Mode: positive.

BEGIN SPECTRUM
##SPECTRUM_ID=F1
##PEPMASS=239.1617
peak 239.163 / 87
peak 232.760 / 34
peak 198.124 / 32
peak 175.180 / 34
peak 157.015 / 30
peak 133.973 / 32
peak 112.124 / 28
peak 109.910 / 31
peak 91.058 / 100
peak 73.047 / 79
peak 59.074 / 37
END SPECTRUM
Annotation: Likely siloxane background ion. A better scan would help confirm this. Confidence 0.93. The spectrum may be mixed. Retention time: 6 s. Collision energy 35.

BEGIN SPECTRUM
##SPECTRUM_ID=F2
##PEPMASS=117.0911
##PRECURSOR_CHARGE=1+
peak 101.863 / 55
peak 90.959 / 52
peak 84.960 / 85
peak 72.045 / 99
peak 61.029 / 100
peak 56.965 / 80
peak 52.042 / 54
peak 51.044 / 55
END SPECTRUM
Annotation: Likely formula C6H12O2 ([M+H]+, ion C6H13O2+). Much of the strong signal is not assigned to this ion. Retention time: 18 s. Collision energy 35.

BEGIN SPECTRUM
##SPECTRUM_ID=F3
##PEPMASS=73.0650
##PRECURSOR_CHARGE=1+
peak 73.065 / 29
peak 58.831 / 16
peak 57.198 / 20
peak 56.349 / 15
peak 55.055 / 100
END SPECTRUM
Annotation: Ion formula C4H9O+; adduct and structure open. A better scan would help confirm this. Confidence 0.98. Retention time: 9 s. Collision energy 35.
Candidates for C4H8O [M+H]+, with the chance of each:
2-methylpropanal, CC(C)C=O (0.13)
Butanone, CCC(C)=O (0.07)
Butanal, CCCC=O (0.03)
other (0.77)
Assigned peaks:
55.055: C4H7+ loss of H2O
73.065: C4H9O+ precursor

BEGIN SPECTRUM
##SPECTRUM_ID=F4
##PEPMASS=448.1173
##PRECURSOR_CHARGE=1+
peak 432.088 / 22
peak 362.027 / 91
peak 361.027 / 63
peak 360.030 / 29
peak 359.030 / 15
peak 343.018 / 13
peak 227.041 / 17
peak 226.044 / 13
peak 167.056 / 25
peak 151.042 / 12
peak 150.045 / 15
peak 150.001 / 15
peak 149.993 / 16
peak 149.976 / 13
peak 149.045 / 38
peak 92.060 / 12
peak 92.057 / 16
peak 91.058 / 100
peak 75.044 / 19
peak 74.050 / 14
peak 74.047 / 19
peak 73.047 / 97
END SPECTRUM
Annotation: Likely metal adduct ion. Confidence 0.89. Retention time: 8 s. Collision energy 35.

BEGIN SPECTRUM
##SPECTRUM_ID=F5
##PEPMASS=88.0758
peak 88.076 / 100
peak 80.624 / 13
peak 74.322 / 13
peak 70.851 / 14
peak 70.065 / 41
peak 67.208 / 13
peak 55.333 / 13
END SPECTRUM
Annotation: Ion formula C4H10NO+; adduct and structure open. A better scan would help confirm this. Retention time: 8 s. Collision energy 35.

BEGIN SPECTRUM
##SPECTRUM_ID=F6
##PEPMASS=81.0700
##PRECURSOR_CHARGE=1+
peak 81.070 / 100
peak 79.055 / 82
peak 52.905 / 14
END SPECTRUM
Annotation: Ion formula C6H9+; adduct and structure open. A better scan would help confirm this. Retention time: 18 s. Collision energy 35.

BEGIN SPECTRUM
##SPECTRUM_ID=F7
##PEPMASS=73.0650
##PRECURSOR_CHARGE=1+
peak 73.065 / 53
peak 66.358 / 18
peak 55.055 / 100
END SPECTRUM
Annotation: Ion formula C4H9O+; adduct and structure open. A better scan would help confirm this. Confidence 0.98. Retention time: 15 s. Collision energy 35.
Candidates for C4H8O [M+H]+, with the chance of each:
2-methylpropanal, CC(C)C=O (0.13)
Butanone, CCC(C)=O (0.13)
Butanal, CCCC=O (0.04)
other (0.70)
Assigned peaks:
55.055: C4H7+ loss of H2O
73.065: C4H9O+ precursor

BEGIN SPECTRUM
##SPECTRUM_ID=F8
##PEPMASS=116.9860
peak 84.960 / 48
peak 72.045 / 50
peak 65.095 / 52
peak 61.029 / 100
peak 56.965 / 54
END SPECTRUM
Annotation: Likely inorganic or metal-containing ion. A better scan would help confirm this. Confidence 0.78. Retention time: 6 s. Collision energy 35.

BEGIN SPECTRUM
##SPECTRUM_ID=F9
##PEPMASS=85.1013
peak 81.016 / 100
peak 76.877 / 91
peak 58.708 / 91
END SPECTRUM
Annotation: Ion formula C6H13+; adduct and structure open. A better scan would help confirm this. Much of the strong signal is not assigned to this ion. The spectrum may be mixed. Retention time: 18 s. Collision energy 35.

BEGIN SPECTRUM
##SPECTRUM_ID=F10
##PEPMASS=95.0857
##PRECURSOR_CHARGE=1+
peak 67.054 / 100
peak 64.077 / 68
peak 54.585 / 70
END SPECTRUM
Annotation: Ion formula C7H11+; adduct and structure open. A better scan would help confirm this. Much of the strong signal is not assigned to this ion. Retention time: 6 s. Collision energy 35.

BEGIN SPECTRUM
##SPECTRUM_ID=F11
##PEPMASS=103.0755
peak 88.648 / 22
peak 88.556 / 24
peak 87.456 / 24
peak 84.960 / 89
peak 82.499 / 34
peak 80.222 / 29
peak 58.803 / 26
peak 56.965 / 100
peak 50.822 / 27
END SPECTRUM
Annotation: Ion formula C5H11O2+; adduct and structure open. A better scan would help confirm this. Much of the strong signal is not assigned to this ion. The spectrum may be mixed. Retention time: 13 s. Collision energy 35.

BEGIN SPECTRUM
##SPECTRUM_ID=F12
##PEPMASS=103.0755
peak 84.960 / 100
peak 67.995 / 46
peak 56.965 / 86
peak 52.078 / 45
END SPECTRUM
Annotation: Likely formula C5H10O2 ([M+H]+, ion C5H11O2+). Much of the strong signal is not assigned to this ion. The spectrum may be mixed. Retention time: 18 s. Collision energy 35.

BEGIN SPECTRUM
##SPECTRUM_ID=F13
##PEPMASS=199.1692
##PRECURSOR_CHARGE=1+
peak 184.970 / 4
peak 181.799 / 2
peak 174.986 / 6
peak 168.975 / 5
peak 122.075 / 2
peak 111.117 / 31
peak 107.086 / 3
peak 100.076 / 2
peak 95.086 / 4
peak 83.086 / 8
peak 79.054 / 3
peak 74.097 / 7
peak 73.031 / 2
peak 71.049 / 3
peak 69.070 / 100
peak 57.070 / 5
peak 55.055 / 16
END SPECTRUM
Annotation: Likely formula C12H22O2 ([M+H]+, ion C12H23O2+). Confidence 0.87. Retention time: 18 s. Collision energy 35.
Assigned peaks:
55.055: C4H7+
57.070: C4H9+
69.070: C5H9+
83.086: C6H11+
111.117: C8H15+ loss of C4H8O2

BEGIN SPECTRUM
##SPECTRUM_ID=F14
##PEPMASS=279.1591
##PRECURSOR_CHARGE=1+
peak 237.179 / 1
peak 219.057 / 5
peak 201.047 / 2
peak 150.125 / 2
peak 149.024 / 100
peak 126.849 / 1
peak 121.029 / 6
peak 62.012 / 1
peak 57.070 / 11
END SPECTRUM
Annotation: [M+H]+ of C16H22O4; probably Dibutyl phthalate, CCCCOC(=O)c1ccccc1C(=O)OCCCC or a near isomer. Confidence 0.82. Retention time: 20 s. Collision energy 35.
Candidates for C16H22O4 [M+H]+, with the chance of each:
Dibutyl phthalate, CCCCOC(=O)c1ccccc1C(=O)OCCCC (0.82)
Diisobutyl phthalate, CC(C)COC(=O)c1ccccc1C(=O)OCC(C)C (0.06)
other (0.12)
Assigned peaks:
57.070: C4H9+
121.029: C7H5O2+
149.024: C8H5O3+

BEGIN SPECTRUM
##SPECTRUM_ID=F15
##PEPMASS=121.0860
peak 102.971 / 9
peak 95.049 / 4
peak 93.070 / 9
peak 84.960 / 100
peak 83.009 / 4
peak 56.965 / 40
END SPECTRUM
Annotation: Ion formula C5H13O3+; adduct and structure open. This ion alone may not settle the call. Much of the strong signal is not assigned to this ion. The spectrum may be mixed. Retention time: 8 s. Collision energy 35.

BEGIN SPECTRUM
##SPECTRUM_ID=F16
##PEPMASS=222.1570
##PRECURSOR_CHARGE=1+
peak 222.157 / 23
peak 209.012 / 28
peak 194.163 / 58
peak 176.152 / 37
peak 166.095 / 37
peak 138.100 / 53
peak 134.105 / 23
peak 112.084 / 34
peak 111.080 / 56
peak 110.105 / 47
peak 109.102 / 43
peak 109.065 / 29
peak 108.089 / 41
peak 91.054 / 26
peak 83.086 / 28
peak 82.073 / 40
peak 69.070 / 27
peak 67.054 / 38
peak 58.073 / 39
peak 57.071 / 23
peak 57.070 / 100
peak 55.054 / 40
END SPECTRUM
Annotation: Ion formula C14H21O2+; adduct and structure open. The selected precursor is its M+1 isotope peak. Retention time: 9 s. Collision energy 35.

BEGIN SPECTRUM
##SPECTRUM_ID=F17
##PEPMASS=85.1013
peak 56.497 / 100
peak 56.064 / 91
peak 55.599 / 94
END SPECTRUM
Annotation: Tentative composition C6H13+. A better scan would help confirm this. Much of the strong signal is not assigned to this ion. The spectrum may be mixed. Retention time: 13 s. Collision energy 35.

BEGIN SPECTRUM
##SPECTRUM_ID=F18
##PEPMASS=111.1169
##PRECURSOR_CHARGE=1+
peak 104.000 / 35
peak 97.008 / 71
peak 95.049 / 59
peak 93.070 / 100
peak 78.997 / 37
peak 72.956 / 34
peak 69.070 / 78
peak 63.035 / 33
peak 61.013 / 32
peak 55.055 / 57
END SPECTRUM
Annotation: Ion formula C8H15+; adduct and structure open. Much of the strong signal is not assigned to this ion. Retention time: 10 s. Collision energy 35.

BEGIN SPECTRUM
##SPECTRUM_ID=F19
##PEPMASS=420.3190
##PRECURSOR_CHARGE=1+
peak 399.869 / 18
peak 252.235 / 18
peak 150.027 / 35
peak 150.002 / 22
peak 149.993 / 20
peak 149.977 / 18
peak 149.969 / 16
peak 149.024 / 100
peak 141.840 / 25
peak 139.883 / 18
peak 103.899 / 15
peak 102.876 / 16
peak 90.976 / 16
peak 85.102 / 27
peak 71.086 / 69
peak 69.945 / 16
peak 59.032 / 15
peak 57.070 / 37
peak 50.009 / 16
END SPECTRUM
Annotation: Ion formula C26H43O4+; adduct and structure open. The selected precursor is its M+1 isotope peak. Retention time: 11 s. Collision energy 35.

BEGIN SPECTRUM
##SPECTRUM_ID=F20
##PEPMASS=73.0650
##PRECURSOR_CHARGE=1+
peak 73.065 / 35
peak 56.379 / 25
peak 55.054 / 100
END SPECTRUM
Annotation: Likely formula C4H8O ([M+H]+, ion C4H9O+). Likely class: Organooxygen compounds. A better scan would help confirm this. Confidence 0.90. Retention time: 19 s. Collision energy 35.
Candidates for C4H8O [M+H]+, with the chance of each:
2-methylpropanal, CC(C)C=O (0.23)
3-Buten-1-ol, C=CCCO (0.06)
Cyclobutanol, OC1CCC1 (0.06)
Butanone, CCC(C)=O (0.05)
other (0.60)
Assigned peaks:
55.054: C4H7+ loss of H2O
73.065: C4H9O+ precursor

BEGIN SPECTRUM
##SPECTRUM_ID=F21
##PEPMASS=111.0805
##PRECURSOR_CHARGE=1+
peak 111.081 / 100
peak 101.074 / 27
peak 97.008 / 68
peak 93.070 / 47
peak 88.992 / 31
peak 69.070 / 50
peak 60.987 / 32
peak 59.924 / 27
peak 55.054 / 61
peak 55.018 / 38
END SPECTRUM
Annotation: Ion formula C7H11O+; adduct and structure open. Confidence 0.91. The spectrum may be mixed. Retention time: 18 s. Collision energy 35.
Candidates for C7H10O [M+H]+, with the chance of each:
3-methylidenecyclohexan-1-one, C=C1CCCC(=O)C1 (0.17)
1-(3-methylcyclobut-2-en-1-yl)ethanone, CC(=O)C1C=C(C)C1 (0.09)
3-ethenylpent-4-en-2-one, C=CC(C=C)C(C)=O (0.08)
other (0.66)
Assigned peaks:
55.018: C3H3O+ loss of C4H8
55.054: C4H7+ loss of C3H4O
69.070: C5H9+ loss of C2H2O
93.070: C7H9+ loss of H2O
111.081: C7H11O+ precursor

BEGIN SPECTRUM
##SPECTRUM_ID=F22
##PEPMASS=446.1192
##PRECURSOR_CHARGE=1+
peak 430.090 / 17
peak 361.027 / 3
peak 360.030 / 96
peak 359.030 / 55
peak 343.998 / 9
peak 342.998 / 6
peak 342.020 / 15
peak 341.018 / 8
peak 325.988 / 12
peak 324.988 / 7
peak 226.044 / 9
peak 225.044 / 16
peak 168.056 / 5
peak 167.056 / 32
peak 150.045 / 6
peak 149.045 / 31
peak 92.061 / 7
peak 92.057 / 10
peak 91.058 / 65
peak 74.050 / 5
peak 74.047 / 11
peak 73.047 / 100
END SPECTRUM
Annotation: Likely siloxane background ion. Confidence 0.95. Retention time: 12 s. Collision energy 35.

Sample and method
Sample origin: Vibrio cholerae
Instrument: Thermo Fusion Orbitrap
Sample: method: rp pos; strain: N16961 background; material: bacterial cells; sample source: Bacterial origin; factor: mutanat
Title: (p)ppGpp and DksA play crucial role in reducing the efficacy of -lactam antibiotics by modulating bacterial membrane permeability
